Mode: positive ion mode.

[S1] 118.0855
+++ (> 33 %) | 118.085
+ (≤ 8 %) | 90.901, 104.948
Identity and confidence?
Ion formula probably C5H12NO2+. A better scan would help confirm this. Eluted at 383 s.

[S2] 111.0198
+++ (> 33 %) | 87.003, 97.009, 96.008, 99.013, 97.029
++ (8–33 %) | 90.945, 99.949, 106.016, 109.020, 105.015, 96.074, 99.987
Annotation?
Unassigned. Eluted at 391 s.

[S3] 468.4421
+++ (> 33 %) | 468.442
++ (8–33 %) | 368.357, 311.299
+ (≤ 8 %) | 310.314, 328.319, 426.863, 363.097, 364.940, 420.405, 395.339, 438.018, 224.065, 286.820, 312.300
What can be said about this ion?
Ion formula probably C29H58NO3+. Eluted at 395 s.

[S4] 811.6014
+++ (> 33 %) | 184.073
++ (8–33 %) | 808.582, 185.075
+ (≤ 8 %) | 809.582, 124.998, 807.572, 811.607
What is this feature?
Probably PC 38:4, C46H84NO8P, as [M+H]+. What was isolated is the M+1 isotope of that ion. Eluted at 513 s.

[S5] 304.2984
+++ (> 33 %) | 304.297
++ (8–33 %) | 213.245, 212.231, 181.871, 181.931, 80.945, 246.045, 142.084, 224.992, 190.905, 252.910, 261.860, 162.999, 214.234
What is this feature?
Ion formula C21H38N+; adduct and structure open. A better scan would help confirm this. Some main peaks are unassigned, so the spectrum may be mixed. Eluted at 789 s.

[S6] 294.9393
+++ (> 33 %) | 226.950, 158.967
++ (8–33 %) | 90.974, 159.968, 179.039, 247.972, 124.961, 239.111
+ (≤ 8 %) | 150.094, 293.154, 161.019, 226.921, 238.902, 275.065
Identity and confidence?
Reads as inorganic or metal-containing ion. Eluted at 804 s.

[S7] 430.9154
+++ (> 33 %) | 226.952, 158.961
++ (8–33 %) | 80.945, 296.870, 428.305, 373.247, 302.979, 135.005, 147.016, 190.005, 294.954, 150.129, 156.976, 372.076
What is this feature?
Reads as inorganic or metal-containing ion. A better scan would help confirm this. Eluted at 813 s.

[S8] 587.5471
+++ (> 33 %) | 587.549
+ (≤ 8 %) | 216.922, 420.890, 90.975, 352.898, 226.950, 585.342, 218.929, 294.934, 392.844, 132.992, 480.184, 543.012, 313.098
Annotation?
Ion formula C36H72N2NaO2+; adduct and structure open. Another ion of the same compound would help confirm this. Eluted at 851 s.

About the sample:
MS platform: maXis
Sample: run type: blank
Data set: CalTech murine model autism study
Keywords: mouse, autism, fecal, brain, placenta, intestine
